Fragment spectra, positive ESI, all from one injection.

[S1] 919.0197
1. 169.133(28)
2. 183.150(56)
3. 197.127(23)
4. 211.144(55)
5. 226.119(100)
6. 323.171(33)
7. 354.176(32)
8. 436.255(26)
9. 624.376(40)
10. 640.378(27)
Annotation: No confident formula. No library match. tR 5.2 min.

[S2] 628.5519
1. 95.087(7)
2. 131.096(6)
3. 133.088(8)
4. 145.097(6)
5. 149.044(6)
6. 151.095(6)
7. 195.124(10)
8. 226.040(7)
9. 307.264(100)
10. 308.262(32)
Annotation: Ion formula probably C37H74NO6+. Confidence 0.76. tR 10.9 min.
Peak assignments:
  m/z 307.264 C20H35O2+
  m/z 195.124 C8H19O5+
  m/z 149.044 C5H9O5+
  m/z 95.087 C7H11+

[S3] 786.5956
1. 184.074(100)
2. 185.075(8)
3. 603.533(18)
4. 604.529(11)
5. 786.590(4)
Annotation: The ion is C44H85NO8P+. This scan alone may not settle the call. Confidence 0.91. tR 6.8 min.
Peak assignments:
  m/z 604.529 C38H70NO4+
  m/z 603.533 C39H71O4+
  m/z 184.074 C5H15NO4P+

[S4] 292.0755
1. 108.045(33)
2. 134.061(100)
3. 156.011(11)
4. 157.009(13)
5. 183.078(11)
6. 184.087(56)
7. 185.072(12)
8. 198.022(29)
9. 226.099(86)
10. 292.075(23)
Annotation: Likely CC(=O)Nc1ccc(S(=O)(=O)Nc2ccccn2)cc1 (C13H13N3O3S, [M+H]+). Class: Benzene and substituted derivatives. Confidence 0.80. tR 2.6 min.
Chance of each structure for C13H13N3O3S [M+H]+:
  CC(=O)Nc1ccc(S(=O)(=O)Nc2ccccn2)cc1 0.80
  none of these 0.20
Peak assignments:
  m/z 292.075 C13H14N3O3S+ (precursor)
  m/z 226.099 C13H12N3O+
  m/z 198.022 C8H8NO3S+
  m/z 185.072 C11H9N2O+
  m/z 184.087 C11H10N3+
  m/z 183.078 C8H11N2O3+
  m/z 156.011 C6H6NO2S+
  m/z 134.061 C8H8NO+
  m/z 108.045 C6H6NO+

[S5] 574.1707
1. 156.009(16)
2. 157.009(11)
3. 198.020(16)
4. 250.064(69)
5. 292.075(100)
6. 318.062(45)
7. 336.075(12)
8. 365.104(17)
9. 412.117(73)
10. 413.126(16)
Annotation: Losses from the precursor: C6H10O5 to 412.117, C12H20O10 to 250.064. No confident formula. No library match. tR 0.6 min.

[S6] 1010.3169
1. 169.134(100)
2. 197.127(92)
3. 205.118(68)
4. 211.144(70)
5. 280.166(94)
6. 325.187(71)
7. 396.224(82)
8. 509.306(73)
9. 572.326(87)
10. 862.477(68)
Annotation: Small ions: 169.134 C9H17N2O+. No confident formula. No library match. tR 4.6 min.

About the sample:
Species: Homo sapiens
Instrument: maXis
Material: breast milk
Extract: methanol-water (4:1)
Method: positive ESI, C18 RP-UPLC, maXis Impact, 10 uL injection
Clinical group: healthy
